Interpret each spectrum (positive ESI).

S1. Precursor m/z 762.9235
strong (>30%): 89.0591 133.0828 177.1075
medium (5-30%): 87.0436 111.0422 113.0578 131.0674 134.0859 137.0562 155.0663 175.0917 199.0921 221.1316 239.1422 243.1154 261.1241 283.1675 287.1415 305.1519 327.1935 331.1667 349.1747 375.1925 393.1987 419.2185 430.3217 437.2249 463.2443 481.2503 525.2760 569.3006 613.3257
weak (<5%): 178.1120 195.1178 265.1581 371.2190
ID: Small ions: 89.0591 C4H9O2+, 87.0436 C4H7O2+. Commonly read as 89.0591 (polyethylene glycol unit), though other structures fit. Elutes at 247 s.

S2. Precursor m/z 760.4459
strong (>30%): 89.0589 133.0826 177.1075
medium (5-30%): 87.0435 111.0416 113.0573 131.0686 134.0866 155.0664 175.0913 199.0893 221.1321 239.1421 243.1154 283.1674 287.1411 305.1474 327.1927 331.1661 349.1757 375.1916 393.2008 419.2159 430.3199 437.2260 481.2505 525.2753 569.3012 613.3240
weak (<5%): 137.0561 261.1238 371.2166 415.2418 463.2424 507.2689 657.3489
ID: Small ions: 89.0589 C4H9O2+, 87.0435 C4H7O2+. Commonly read as 89.0589 (polyethylene glycol unit), though other structures fit. Elutes at 247 s.

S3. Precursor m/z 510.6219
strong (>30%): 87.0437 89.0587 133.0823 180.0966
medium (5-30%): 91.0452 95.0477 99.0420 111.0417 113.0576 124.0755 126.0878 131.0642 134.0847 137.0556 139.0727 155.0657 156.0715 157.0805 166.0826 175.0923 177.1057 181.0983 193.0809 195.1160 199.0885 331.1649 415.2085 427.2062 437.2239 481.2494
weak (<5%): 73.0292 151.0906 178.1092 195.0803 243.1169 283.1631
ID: Small ions: 89.0587 C4H9O2+, 87.0437 C4H7O2+. Commonly read as 89.0587 (polyethylene glycol unit), though other structures fit. Elutes at 248 s.

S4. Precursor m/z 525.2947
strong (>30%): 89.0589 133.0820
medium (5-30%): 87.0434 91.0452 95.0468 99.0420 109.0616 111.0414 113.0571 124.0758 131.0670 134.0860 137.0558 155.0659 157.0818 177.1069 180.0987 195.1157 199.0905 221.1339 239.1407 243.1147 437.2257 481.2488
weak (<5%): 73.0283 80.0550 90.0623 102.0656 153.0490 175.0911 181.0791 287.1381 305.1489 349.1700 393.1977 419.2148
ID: Small ions: 89.0589 C4H9O2+, 87.0434 C4H7O2+. Commonly read as 89.0589 (polyethylene glycol unit), though other structures fit. Elutes at 249 s.

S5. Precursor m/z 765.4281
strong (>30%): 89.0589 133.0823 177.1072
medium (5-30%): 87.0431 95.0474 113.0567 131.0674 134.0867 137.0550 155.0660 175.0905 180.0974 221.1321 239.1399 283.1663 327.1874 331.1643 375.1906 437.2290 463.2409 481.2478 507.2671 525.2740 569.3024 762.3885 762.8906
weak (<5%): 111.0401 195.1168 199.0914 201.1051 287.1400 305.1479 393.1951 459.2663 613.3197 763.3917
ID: Small ions: 89.0589 C4H9O2+, 87.0431 C4H7O2+. Commonly read as 89.0589 (polyethylene glycol unit), though other structures fit. Elutes at 249 s.

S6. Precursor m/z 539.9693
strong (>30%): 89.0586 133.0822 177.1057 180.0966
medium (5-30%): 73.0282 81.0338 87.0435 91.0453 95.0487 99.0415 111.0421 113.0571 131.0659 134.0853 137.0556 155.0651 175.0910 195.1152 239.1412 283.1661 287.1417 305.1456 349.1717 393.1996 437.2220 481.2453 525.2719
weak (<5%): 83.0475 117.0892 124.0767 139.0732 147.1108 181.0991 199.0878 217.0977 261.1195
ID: Small ions: 89.0586 C4H9O2+, 87.0435 C4H7O2+, 73.0282 C3H5O2+. Commonly read as 89.0586 (polyethylene glycol unit), though other structures fit. Elutes at 250 s.

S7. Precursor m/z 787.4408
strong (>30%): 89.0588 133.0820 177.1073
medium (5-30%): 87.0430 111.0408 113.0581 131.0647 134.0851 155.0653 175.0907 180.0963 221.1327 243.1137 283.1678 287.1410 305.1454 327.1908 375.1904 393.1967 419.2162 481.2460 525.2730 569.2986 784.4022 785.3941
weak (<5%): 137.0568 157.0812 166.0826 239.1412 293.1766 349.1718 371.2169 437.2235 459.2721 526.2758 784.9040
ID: Small ions: 89.0588 C4H9O2+, 87.0430 C4H7O2+. Commonly read as 89.0588 (polyethylene glycol unit), though other structures fit. Elutes at 250 s.

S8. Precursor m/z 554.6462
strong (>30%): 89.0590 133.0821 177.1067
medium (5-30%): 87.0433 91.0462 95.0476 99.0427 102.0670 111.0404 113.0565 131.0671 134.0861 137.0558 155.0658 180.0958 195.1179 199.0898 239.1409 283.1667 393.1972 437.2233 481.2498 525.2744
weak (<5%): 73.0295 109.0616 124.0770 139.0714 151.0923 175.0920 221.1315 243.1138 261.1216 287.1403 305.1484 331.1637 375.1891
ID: Small ions: 89.0590 C4H9O2+, 87.0433 C4H7O2+. Commonly read as 89.0590 (polyethylene glycol unit), though other structures fit. Elutes at 252 s.

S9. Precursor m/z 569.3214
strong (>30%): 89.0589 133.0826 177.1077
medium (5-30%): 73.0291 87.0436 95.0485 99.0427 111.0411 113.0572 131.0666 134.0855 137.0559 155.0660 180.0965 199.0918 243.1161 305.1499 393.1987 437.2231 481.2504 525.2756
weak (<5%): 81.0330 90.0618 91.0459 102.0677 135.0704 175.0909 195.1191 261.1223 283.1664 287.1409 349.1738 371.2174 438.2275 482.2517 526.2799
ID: Small ions: 89.0589 C4H9O2+, 87.0436 C4H7O2+, 73.0291 C3H5O2+. Commonly read as 89.0589 (polyethylene glycol unit), though other structures fit. Elutes at 253 s.

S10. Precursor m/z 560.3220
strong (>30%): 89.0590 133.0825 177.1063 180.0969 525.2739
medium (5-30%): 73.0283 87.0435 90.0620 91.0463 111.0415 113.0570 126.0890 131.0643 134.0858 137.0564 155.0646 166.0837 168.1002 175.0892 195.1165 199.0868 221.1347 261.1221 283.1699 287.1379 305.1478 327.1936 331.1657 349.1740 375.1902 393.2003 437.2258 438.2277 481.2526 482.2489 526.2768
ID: Small ions: 89.0590 C4H9O2+, 87.0435 C4H7O2+, 73.0283 C3H5O2+. Commonly read as 89.0590 (polyethylene glycol unit), though other structures fit. Elutes at 253 s.

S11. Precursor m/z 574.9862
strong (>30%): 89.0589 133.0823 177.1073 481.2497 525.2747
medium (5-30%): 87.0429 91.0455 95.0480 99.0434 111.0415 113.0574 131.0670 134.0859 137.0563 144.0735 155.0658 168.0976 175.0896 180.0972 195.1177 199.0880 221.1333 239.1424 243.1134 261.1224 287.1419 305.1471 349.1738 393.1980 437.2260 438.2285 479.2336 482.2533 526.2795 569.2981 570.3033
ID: Small ions: 89.0589 C4H9O2+, 87.0429 C4H7O2+. Commonly read as 89.0589 (polyethylene glycol unit), though other structures fit. Elutes at 254 s.

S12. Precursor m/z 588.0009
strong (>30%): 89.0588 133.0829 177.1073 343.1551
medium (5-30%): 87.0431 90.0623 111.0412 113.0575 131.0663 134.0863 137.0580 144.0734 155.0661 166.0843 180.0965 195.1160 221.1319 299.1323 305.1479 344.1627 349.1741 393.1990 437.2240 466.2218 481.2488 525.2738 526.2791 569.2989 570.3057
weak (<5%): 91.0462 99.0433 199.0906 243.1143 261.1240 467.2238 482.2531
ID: Small ions: 89.0588 C4H9O2+, 87.0431 C4H7O2+. Commonly read as 89.0588 (polyethylene glycol unit), though other structures fit. Elutes at 255 s.

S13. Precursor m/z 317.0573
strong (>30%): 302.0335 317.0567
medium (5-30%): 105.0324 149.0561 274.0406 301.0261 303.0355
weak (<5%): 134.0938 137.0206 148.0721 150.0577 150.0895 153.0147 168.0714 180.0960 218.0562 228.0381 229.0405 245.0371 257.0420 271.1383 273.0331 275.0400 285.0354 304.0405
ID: Best ion formula, uncertain: C17H14ClO4+. Elutes at 256 s.
Peak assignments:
- m/z 317.0567 C17H14ClO4+ (precursor)
- m/z 301.0261 C16H10ClO4+ (CH4 lost)
- m/z 105.0324 C7H5O+

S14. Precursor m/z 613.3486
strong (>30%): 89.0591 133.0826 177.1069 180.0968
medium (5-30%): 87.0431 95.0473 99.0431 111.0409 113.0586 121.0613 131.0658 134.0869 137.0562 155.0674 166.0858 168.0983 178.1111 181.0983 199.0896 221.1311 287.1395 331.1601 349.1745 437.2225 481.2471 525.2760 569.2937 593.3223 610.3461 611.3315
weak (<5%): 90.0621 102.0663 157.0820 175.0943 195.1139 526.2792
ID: Small ions: 89.0591 C4H9O2+, 87.0431 C4H7O2+. Commonly read as 89.0591 (polyethylene glycol unit), though other structures fit. Elutes at 258 s.

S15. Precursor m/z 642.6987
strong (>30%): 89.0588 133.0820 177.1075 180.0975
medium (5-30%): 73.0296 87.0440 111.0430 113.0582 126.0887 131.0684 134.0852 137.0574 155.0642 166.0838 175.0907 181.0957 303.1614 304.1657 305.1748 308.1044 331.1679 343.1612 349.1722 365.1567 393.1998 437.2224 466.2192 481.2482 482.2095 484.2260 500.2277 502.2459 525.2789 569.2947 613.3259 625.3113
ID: Small ions: 89.0588 C4H9O2+, 87.0440 C4H7O2+, 73.0296 C3H5O2+. Commonly read as 89.0588 (polyethylene glycol unit), though other structures fit. Elutes at 261 s.

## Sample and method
Species: Homo sapiens
Mass spectrometer: maXis
Preparation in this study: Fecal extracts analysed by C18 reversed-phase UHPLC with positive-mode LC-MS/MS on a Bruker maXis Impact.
Time: post supplementation
Method: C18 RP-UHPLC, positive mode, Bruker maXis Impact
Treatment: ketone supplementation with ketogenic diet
Material: feces
Dataset: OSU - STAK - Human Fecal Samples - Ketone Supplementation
